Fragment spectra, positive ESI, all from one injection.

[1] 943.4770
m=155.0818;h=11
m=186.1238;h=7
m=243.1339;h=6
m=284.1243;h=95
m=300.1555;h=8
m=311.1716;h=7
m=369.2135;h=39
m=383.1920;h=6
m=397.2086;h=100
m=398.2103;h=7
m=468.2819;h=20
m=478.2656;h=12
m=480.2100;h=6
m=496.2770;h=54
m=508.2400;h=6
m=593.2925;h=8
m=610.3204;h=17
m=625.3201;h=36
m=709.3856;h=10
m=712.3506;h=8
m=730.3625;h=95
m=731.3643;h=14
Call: Best ion formula, uncertain: C40H67N10O16+. Estimated probability 0.55. Observed at 148 s.
Assigned peaks: 155.0818 C7H11N2O2+; 186.1238 C8H16N3O2+; 243.1339 C11H19N2O4+

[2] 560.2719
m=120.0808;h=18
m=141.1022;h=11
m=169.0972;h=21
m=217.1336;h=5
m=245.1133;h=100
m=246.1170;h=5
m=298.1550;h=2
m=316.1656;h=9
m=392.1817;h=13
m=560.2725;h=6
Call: [M+H]+ of C27H37N5O8; probably CC(N)C(=O)N1CCCC1C(=O)NC(Cc1ccccc1)C(=O)N1CCCC1C(=O)NC(CCC(=O)O)C(=O)O or a near isomer. Likely class: Polypeptides. Estimated probability 0.78. Observed at 143 s.
Assigned peaks: 120.0808 C8H10N+; 141.1022 C7H13N2O+; 169.0972 C8H13N2O2+; 217.1336 C13H17N2O+; 245.1133 C10H17N2O5+; 316.1656 C17H22N3O3+; 392.1817 C19H26N3O6+ loss of C8H12N2O2; 560.2725 C27H38N5O8+ precursor
Chance of each structure for C27H37N5O8 [M+H]+: CC(N)C(=O)N1CCCC1C(=O)NC(Cc1ccccc1)C(=O)N1CCCC1C(=O)NC(CCC(=O)O)C(=O)O: 78%; something else: 22%

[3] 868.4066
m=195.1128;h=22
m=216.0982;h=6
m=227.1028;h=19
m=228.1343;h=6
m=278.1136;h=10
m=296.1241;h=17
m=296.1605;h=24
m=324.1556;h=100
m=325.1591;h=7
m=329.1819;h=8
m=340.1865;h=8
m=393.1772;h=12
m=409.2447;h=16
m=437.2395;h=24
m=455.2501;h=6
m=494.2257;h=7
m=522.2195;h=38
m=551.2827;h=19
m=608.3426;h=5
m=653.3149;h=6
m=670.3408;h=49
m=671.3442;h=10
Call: Best ion formula, uncertain: C37H58N9O15+. A better scan would help confirm this. Estimated probability 0.77. Observed at 150 s.
Assigned peaks: 195.1128 C10H15N2O2+; 228.1343 C10H18N3O3+

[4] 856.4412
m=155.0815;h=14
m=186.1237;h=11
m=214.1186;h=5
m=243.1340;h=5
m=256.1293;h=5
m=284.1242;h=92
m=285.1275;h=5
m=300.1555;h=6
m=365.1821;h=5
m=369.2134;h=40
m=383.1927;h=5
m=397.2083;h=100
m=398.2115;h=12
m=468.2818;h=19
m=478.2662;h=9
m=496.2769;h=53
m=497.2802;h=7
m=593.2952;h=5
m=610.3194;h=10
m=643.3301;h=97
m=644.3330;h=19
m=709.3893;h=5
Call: C37H62N9O14+; most likely C37H61N9O14 as [M+H]+. No structure assigned. Likely class: Carboxylic acids and derivatives. Estimated probability 0.84. Observed at 152 s.
Assigned peaks: 155.0815 C7H11N2O2+; 186.1237 C8H16N3O2+; 214.1186 C9H16N3O3+
Chance of each structure for C37H61N9O14 [M+H]+: CCC(C)C(NC(=O)C(CCC(=O)O)NC(=O)CNC(=O)C1CCCN1C(=O)C(NC(=O)C(N)CC(N)=O)C(C)C)C(=O)NC(C(=O)NC(CCC(=O)O)C(=O)O)C(C)C (in silico): 7%; CC(C)CC(NC(=O)C(CCC(=O)O)NC(=O)CNC(=O)C1CCCN1C(=O)C(NC(=O)C(N)CC(N)=O)C(C)C)C(=O)NC(C(=O)NC(CCC(=O)O)C(=O)O)C(C)C (in silico): 4%; something else: 89%

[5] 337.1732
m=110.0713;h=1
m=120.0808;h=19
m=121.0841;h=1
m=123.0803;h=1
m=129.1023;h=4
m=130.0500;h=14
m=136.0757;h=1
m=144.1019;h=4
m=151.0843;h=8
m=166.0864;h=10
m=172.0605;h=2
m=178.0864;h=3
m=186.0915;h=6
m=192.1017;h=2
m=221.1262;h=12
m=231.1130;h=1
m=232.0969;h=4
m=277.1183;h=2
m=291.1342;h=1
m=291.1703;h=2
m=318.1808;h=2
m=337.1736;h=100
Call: Best ion formula, uncertain: C15H26N2NaO5+. Estimated probability 0.58. Observed at 152 s.
Assigned peaks: 120.0808 C8H10N+; 123.0803 C8H11O+; 130.0500 C5H8NO3+; 136.0757 C8H10NO+; 144.1019 C7H14NO2+ loss of C8H12NNaO3; 151.0843 C6H12N2NaO+ loss of C9H14O4; 166.0864 C9H12NO2+ loss of C6H14NNaO3; 172.0605 C7H10NO4+ loss of C8H16NNaO; 178.0864 C10H12NO2+ loss of C5H14NNaO3; 186.0915 C12H12NO+ loss of C3H14NNaO4; 192.1017 C11H14NO2+ loss of C4H12NNaO3; 221.1262 C10H18N2NaO2+ loss of C5H8O3; 231.1130 C13H15N2O2+ loss of C2H11NaO3; 232.0969 C13H14NO3+ loss of C2H12NNaO2; 337.1736 C15H26N2NaO5+ precursor

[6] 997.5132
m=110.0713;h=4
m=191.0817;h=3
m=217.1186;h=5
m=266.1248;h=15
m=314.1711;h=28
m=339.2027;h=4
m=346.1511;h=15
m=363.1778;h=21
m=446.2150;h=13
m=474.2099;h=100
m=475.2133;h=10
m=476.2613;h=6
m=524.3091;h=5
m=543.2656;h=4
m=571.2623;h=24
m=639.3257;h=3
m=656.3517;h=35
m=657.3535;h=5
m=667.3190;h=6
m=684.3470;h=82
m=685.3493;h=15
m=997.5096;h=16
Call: C46H69N12O13+; most likely C46H68N12O13 as [M+H]+. No structure assigned. Estimated probability 0.73. Observed at 140 s.
Assigned peaks: 110.0713 C5H8N3+; 997.5096 C46H69N12O13+ precursor
Chance of each structure for C46H68N12O13 [M+H]+: CC(C)CC(NC(=O)C1CCCN1C(=O)C(CCC(N)=O)NC(=O)C(Cc1cnc[nH]1)NC(=O)C1CCCN1C(=O)C1CCC(=O)N1)C(=O)N1CCCC1C(=O)N1CCCC1C(=O)NC(C(=O)O)C(C)O (in silico): 8%; CCC(C)C(NC(=O)C1CCCN1C(=O)C(CCC(N)=O)NC(=O)C(Cc1cnc[nH]1)NC(=O)C1CCCN1C(=O)C1CCC(=O)N1)C(=O)N1CCCC1C(=O)N1CCCC1C(=O)NC(C(=O)O)C(C)O (in silico): 3%; something else: 89%

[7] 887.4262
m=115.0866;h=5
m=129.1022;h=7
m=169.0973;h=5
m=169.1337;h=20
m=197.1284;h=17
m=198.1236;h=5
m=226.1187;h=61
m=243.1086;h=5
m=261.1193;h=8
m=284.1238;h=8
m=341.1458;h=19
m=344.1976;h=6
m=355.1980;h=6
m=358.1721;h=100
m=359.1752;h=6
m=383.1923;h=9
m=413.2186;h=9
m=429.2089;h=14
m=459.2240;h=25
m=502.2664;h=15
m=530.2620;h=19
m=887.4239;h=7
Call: Best ion formula, uncertain: C40H59N10O13+. Estimated probability 0.75. Observed at 143 s.
Assigned peaks: 115.0866 C5H11N2O+; 169.0973 C8H13N2O2+; 169.1337 C9H17N2O+; 197.1284 C10H17N2O2+; 198.1236 C9H16N3O2+; 226.1187 C10H16N3O3+; 284.1238 C12H18N3O5+; 344.1976 C19H26N3O3+; 887.4239 C40H59N10O13+ precursor

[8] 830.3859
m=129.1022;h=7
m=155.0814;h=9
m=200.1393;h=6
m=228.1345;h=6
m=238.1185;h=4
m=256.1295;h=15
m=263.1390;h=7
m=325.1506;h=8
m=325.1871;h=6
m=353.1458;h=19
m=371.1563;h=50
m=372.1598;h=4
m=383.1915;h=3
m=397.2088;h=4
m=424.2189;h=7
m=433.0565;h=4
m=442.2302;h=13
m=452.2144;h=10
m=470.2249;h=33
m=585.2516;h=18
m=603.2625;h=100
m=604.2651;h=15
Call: Best ion formula, uncertain: C34H56N9O15+. Estimated probability 0.61. Observed at 139 s.
Assigned peaks: 155.0814 C7H11N2O2+; 200.1393 C9H18N3O2+; 228.1345 C10H18N3O3+; 238.1185 C11H16N3O3+; 263.1390 C14H19N2O3+

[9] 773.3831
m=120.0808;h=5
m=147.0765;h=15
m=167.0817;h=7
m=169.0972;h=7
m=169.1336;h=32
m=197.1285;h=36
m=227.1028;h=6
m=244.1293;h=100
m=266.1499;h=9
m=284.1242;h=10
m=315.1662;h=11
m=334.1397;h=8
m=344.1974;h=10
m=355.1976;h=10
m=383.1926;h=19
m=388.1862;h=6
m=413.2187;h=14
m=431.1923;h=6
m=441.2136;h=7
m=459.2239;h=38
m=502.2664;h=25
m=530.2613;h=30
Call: Fragments with one fitting formula: 167.0817 C8H11N2O2+, 147.0765 C5H11N2O3+, 120.0808 C8H10N+. No formula scored well. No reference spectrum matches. Observed at 151 s.

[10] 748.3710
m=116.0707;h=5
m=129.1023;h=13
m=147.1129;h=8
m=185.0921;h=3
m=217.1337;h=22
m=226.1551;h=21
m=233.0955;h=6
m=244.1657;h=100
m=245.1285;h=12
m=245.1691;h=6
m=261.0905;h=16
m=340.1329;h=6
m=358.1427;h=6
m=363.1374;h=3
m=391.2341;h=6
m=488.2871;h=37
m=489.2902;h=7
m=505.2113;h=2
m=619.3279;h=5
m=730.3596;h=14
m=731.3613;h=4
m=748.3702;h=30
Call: [M+H]+ of C35H53N7O9S; probably CSCCC(NC(=O)C(N)CCC(=O)O)C(=O)N1CCCC1C(=O)NC(Cc1ccccc1)C(=O)N1CCCC1C(=O)NC(CCCCN)C(=O)O or a near isomer. Likely class: Polypeptides. Estimated probability 0.76. Observed at 149 s.
Assigned peaks: 116.0707 C5H10NO2+; 147.1129 C6H15N2O2+; 217.1337 C13H17N2O+; 226.1551 C11H20N3O2+; 244.1657 C11H22N3O3+; 245.1285 C14H17N2O2+; 619.3279 C30H47N6O6S+ loss of C5H7NO3; 730.3596 C35H52N7O8S+ loss of H2O; 748.3702 C35H54N7O9S+ precursor
Chance of each structure for C35H53N7O9S [M+H]+: CSCCC(NC(=O)C(N)CCC(=O)O)C(=O)N1CCCC1C(=O)NC(Cc1ccccc1)C(=O)N1CCCC1C(=O)NC(CCCCN)C(=O)O: 76%; something else: 24%

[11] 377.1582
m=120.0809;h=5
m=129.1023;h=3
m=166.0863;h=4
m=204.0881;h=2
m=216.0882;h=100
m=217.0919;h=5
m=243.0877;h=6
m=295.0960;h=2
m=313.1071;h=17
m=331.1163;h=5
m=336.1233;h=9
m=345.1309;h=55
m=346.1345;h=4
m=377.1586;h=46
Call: Best ion formula, uncertain: C16H21N6O5+. Estimated probability 0.61. Observed at 147 s.
Assigned peaks: 120.0809 C8H10N+; 216.0882 C10H10N5O+ loss of C6H11NO4; 243.0877 C12H11N4O2+ loss of C4H10N2O3; 345.1309 C15H17N6O4+ loss of CH4O; 377.1586 C16H21N6O5+ precursor
Chance of each structure for C16H20N6O5 [M+H]+: COC(=O)NC(CCc1c(C)nc2n(C)c3nc[nH]c3c(=O)n12)C(=O)OC: 49%; something else: 51%

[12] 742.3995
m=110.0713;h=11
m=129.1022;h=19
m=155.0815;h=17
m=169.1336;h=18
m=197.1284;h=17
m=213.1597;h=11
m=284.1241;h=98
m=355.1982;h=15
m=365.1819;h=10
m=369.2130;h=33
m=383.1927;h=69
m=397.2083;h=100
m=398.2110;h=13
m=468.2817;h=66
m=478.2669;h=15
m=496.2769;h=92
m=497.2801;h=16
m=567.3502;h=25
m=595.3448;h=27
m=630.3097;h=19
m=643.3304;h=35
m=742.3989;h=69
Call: [M+H]+ of C33H55N7O12; a weak lead is CCC(C)C(NC(=O)C(CCC(=O)O)NC(=O)CNC(=O)C1CCCN1C(=O)C(N)C(C)C)C(=O)NC(C(=O)NC(CCC(=O)O)C(=O)O)C(C)C or something close to it. Estimated probability 0.60. Observed at 144 s.
Assigned peaks: 110.0713 C5H8N3+; 155.0815 C7H11N2O2+; 169.1336 C9H17N2O+; 197.1284 C10H17N2O2+; 213.1597 C11H21N2O2+; 630.3097 C26H44N7O11+ loss of C7H12O; 643.3304 C28H47N6O11+ loss of C5H9NO; 742.3989 C33H56N7O12+ precursor
Chance of each structure for C33H55N7O12 [M+H]+: CCC(C)C(NC(=O)C(CCC(=O)O)NC(=O)CNC(=O)C1CCCN1C(=O)C(N)C(C)C)C(=O)NC(C(=O)NC(CCC(=O)O)C(=O)O)C(C)C: 60%; CC(C)CC(NC(=O)C(CCC(=O)O)NC(=O)CNC(=O)C1CCCN1C(=O)C(N)C(C)C)C(=O)NC(C(=O)NC(CCC(=O)O)C(=O)O)C(C)C (in silico): 3%; something else: 37%

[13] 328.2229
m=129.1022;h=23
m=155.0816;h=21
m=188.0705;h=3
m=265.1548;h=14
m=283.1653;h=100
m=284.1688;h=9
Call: Best ion formula, uncertain: C16H30N3O4+. Estimated probability 0.73. Observed at 153 s.
Assigned peaks: 155.0816 C7H11N2O2+ loss of C9H19NO2; 265.1548 C14H21N2O3+ loss of C2H9NO; 283.1653 C14H23N2O4+ loss of C2H7N

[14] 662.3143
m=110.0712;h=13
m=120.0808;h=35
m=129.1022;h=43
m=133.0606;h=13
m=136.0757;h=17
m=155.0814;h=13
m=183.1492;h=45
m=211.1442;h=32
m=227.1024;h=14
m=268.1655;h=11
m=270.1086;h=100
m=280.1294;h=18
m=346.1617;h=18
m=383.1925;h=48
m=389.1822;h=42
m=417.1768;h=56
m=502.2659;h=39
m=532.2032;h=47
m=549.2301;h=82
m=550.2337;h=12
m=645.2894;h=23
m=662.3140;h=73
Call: C30H44N7O10+; most likely C30H43N7O10 as [M+H]+. No structure assigned. Estimated probability 0.78. Observed at 148 s.
Assigned peaks: 110.0712 C5H8N3+; 120.0808 C8H10N+; 133.0606 C4H9N2O3+; 136.0757 C8H10NO+; 155.0814 C7H11N2O2+; 183.1492 C10H19N2O+; 211.1442 C11H19N2O2+; 227.1024 C10H15N2O4+; 268.1655 C13H22N3O3+; 532.2032 C24H30N5O9+ loss of C6H14N2O; 549.2301 C24H33N6O9+ loss of C6H11NO; 645.2894 C30H41N6O10+ loss of NH3; 662.3140 C30H44N7O10+ precursor

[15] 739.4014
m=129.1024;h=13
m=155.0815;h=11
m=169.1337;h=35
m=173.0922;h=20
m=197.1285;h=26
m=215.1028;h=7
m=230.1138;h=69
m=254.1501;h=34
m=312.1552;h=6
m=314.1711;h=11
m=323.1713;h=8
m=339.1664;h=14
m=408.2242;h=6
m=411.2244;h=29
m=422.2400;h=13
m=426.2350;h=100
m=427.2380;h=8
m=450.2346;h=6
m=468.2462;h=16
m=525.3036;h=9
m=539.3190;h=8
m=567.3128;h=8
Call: Fragments with one fitting formula: 173.0922 C7H13N2O3+, 169.1337 C9H17N2O+. No formula scored well. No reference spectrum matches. Observed at 149 s.

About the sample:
Organism or sample type: Streptomyces sp.
MS platform: Q Exactive
Preparation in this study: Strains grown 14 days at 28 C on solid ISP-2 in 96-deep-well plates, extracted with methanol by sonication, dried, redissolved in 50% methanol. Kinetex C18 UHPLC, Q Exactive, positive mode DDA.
Material: culture extract
Medium: ISP-2 agar
Method: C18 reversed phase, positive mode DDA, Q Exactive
Extract: methanol
Time: 14 days
Data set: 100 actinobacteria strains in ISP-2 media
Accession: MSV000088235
